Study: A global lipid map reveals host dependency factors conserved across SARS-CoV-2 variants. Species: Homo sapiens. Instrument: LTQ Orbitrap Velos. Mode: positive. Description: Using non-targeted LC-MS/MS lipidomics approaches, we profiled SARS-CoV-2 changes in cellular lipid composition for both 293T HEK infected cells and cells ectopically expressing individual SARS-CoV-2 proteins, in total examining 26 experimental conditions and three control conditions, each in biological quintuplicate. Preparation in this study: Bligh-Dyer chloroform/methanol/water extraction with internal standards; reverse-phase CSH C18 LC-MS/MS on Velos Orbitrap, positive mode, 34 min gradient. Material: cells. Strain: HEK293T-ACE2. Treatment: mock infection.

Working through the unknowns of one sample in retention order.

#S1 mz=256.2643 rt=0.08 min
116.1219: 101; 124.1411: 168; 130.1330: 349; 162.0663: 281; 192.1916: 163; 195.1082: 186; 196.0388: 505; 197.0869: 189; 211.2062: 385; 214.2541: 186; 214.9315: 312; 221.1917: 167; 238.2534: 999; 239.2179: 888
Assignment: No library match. No formula scored well. Losses from the precursor: H2O to 238.2534, C2H2O to 214.2541, C2H7N to 211.2062.

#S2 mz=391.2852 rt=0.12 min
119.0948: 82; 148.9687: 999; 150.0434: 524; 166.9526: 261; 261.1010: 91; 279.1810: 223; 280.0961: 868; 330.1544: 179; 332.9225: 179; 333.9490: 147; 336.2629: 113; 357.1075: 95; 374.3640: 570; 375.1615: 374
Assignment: Best ion formula, uncertain: C24H39O4+. A better scan would help confirm this. Some main peaks are unassigned, so the spectrum may be mixed.

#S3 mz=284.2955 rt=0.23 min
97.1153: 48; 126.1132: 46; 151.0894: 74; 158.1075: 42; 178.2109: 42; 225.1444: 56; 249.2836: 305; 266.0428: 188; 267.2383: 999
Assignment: Best ion formula, uncertain: C18H38NO+. Some main peaks are unassigned, so the spectrum may be mixed.

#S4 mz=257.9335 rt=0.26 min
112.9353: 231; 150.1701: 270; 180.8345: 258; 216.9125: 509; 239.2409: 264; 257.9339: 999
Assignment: Likely inorganic or metal-containing ion.

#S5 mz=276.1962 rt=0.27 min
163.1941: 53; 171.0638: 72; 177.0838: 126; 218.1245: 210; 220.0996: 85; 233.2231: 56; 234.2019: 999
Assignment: Best ion formula, uncertain: C17H26NO2+. A better scan would help confirm this. Some main peaks are unassigned, so the spectrum may be mixed.

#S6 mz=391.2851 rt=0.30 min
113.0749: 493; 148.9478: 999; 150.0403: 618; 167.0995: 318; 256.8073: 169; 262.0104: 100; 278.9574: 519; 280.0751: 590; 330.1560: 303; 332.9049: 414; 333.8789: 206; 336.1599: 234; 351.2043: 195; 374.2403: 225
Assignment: Best ion formula, uncertain: C24H39O4+. A better scan would help confirm this. Some main peaks are unassigned, so the spectrum may be mixed.

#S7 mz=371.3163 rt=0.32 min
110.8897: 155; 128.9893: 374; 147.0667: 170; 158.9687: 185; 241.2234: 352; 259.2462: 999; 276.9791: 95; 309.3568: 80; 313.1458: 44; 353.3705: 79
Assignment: Best ion formula, uncertain: C22H43O4+. A better scan would help confirm this. Some main peaks are unassigned, so the spectrum may be mixed.

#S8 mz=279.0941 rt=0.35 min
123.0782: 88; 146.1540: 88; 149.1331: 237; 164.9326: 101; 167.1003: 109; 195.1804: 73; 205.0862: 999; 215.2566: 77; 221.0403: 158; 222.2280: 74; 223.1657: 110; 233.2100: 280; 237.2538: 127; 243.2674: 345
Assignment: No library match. No formula scored well.

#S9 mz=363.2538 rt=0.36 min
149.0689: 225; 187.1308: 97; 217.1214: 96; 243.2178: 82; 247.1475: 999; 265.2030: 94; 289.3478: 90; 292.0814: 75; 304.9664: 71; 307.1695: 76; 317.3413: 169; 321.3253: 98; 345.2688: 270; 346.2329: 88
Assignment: Best ion formula, uncertain: C22H35O4+. A better scan would help confirm this.

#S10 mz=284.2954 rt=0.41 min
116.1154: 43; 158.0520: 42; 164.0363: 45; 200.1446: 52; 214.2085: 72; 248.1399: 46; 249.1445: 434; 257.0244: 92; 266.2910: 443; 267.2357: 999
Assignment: Best ion formula, uncertain: C18H38NO+. Some main peaks are unassigned, so the spectrum may be mixed.

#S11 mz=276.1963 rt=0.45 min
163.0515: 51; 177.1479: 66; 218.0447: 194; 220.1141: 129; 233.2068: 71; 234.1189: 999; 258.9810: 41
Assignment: Best ion formula, uncertain: C17H26NO2+. Some main peaks are unassigned, so the spectrum may be mixed.

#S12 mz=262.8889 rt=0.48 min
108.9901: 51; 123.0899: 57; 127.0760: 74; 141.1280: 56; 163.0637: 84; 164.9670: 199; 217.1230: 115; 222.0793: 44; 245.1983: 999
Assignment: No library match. No formula scored well.

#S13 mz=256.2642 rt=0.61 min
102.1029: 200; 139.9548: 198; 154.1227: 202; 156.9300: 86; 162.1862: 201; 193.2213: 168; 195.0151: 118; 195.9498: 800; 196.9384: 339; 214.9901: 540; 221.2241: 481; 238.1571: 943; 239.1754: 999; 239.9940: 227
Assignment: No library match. No formula scored well.

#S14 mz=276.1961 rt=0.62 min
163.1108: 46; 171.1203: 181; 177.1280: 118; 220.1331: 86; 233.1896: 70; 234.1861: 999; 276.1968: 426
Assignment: Best ion formula, uncertain: C17H26NO2+. A better scan would help confirm this.
Peaks:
  177.1280 C12H17O+
  220.1331 C13H18NO2+
  233.1896 C16H25O+
  234.1861 C15H24NO+
  276.1968 C17H26NO2+ (precursor)

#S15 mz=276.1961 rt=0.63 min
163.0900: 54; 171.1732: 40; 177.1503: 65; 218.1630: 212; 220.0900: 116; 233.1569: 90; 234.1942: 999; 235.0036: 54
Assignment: Best ion formula, uncertain: C17H26NO2+. A better scan would help confirm this. Some main peaks are unassigned, so the spectrum may be mixed.

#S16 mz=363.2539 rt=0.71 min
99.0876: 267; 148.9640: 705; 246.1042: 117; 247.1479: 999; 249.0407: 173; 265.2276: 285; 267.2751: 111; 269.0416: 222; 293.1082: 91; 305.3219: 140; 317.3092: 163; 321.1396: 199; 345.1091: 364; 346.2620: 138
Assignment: Best ion formula, uncertain: C22H35O4+. A better scan would help confirm this. Some main peaks are unassigned, so the spectrum may be mixed.

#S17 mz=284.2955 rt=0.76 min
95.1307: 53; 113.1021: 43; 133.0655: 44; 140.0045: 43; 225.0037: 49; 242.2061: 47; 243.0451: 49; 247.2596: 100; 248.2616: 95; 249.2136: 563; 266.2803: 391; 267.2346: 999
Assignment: Best ion formula, uncertain: C18H38NO+. Some main peaks are unassigned, so the spectrum may be mixed.

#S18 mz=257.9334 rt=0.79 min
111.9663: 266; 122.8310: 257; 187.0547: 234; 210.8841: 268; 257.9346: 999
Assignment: Likely inorganic or metal-containing ion.

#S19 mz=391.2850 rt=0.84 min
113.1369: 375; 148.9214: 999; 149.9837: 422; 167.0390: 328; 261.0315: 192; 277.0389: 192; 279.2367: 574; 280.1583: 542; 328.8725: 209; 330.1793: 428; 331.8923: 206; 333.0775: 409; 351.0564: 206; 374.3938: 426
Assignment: Best ion formula, uncertain: C24H39O4+. Some main peaks are unassigned, so the spectrum may be mixed.

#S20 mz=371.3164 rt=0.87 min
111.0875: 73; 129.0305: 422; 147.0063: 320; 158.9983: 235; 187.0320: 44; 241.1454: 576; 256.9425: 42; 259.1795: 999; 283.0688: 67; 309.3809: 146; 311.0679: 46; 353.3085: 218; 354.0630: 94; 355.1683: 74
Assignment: Best ion formula, uncertain: C22H43O4+. Some main peaks are unassigned, so the spectrum may be mixed.

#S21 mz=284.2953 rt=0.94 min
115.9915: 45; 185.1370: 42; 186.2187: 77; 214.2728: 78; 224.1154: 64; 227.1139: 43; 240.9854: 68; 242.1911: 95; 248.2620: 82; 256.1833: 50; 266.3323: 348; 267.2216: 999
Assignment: Best ion formula, uncertain: C18H38NO+. Some main peaks are unassigned, so the spectrum may be mixed.

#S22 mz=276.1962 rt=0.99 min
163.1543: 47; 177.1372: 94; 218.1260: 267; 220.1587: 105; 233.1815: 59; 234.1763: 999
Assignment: Best ion formula, uncertain: C17H26NO2+. A better scan would help confirm this. Some main peaks are unassigned, so the spectrum may be mixed.

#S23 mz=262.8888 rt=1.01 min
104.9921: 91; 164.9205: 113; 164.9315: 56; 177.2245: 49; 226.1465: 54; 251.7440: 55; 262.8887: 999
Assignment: Likely inorganic or metal-containing ion. A better scan would help confirm this.

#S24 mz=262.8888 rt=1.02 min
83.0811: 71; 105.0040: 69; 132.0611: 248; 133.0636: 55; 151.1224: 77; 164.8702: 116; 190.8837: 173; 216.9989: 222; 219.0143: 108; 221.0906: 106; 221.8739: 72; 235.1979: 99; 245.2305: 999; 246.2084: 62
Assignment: Likely inorganic or metal-containing ion. A better scan would help confirm this.

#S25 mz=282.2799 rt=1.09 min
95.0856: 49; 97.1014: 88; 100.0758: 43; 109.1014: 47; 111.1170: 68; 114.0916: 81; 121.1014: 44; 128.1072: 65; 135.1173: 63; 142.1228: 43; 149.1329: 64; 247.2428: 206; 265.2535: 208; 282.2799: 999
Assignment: A weak lead: FA 18:1 amide, C18H35NO, [M+H]+.
Peaks:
  95.0856 C7H11+
  97.1014 C7H13+
  100.0758 C5H10NO+
  109.1014 C8H13+
  111.1170 C8H15+
  114.0916 C6H12NO+
  121.1014 C9H13+
  128.1072 C7H14NO+
  135.1173 C10H15+
  142.1228 C8H16NO+
  149.1329 C11H17+
  247.2428 C18H31+
  265.2535 C18H33O+
  282.2799 C18H36NO+ (precursor)

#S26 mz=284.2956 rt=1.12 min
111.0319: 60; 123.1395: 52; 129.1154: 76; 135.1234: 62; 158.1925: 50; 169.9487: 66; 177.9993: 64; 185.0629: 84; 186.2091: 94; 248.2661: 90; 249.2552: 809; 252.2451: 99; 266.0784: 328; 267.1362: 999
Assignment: Best ion formula, uncertain: C18H38NO+. Some main peaks are unassigned, so the spectrum may be mixed.

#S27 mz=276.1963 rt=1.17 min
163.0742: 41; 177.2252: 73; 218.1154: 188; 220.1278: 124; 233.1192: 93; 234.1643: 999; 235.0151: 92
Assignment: Best ion formula, uncertain: C17H26NO2+. Some main peaks are unassigned, so the spectrum may be mixed.

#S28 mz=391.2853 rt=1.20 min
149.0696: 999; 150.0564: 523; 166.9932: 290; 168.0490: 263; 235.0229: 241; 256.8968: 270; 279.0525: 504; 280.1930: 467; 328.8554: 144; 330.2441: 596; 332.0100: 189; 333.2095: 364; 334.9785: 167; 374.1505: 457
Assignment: Best ion formula, uncertain: C24H39O4+. A better scan would help confirm this. Some main peaks are unassigned, so the spectrum may be mixed.

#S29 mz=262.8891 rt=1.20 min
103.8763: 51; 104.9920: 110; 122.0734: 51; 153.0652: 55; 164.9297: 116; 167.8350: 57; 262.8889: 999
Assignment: Likely inorganic or metal-containing ion. A better scan would help confirm this.
